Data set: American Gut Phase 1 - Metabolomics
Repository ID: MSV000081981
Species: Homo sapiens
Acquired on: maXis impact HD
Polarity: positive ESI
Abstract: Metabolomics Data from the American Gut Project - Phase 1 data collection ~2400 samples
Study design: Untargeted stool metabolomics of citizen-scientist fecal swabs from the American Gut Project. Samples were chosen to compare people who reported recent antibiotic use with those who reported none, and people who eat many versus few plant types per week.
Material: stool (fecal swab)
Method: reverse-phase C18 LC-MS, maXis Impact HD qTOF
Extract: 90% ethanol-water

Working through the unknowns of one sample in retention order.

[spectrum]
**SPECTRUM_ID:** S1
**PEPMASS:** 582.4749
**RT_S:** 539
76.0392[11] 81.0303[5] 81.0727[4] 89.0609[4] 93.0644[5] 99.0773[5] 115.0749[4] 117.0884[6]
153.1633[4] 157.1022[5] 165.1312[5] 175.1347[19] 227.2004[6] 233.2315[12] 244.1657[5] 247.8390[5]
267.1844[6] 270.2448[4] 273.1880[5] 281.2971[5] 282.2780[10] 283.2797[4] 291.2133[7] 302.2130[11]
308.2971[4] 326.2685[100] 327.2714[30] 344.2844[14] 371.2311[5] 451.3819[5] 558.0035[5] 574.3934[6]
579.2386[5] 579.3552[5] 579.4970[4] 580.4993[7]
Tentative composition C34H64NO6+. This scan alone may not settle the call.
Peaks:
326.2685 C19H36NO3+
282.2780 C18H36NO+
227.2004 C14H27O2+
175.1347 C12H17N+•
153.1633 C11H21+
115.0749 C6H11O2+
76.0392 C2H6NO2+

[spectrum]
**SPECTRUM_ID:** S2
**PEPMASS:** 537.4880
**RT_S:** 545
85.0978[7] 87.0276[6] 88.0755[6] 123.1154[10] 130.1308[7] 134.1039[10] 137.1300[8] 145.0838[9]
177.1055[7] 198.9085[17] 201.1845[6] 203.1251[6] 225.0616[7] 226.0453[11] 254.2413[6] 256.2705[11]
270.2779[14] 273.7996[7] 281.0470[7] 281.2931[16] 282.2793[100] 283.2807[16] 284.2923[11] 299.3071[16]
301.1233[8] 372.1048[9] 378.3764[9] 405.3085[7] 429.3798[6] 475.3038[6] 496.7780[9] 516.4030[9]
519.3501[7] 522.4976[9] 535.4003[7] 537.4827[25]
Ion formula C34H65O4+; adduct and structure open. This scan alone may not settle the call. Some main peaks are unassigned, so the spectrum may be mixed.

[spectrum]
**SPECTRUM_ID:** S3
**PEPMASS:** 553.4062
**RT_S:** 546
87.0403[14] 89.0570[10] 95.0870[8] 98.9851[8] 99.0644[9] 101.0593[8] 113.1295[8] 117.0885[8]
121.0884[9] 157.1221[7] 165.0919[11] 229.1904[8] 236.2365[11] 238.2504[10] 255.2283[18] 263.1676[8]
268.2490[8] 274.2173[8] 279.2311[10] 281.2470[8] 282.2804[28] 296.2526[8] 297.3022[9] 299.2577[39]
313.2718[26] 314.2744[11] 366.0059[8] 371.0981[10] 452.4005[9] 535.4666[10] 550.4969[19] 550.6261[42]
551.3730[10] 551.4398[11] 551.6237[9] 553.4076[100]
Small ions: 157.1221 C9H17O2+, 101.0593 C5H9O2+. No confident formula. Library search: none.
